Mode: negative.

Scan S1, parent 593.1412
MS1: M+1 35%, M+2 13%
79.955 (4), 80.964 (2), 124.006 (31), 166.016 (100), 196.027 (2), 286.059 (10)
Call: Candidate ion formulas, none certain: C29H25N2O12- (score 0.09, explains 85%). RT = 470 s Collision energy 35.

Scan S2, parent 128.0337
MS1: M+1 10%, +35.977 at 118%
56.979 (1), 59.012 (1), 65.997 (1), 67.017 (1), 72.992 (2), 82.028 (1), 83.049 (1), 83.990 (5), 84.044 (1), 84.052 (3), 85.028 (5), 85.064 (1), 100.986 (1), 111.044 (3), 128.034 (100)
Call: Precursor loses HNCO to 85.028, CO2 to 84.044, CH2O2 to 82.028. Fragments with one fitting formula: 72.992 C2HO3-, 59.012 C2H3O2-. RT = 472 s Collision energy 35.

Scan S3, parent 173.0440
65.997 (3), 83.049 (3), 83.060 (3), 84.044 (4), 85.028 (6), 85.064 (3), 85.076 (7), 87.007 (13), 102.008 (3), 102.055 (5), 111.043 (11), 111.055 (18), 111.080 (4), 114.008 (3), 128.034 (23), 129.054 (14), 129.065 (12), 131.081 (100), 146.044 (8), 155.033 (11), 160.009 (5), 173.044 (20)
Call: Fragments with one fitting formula: 87.007 C3H3O3-. The spectrum may be mixed. RT = 472 s Collision energy 35.
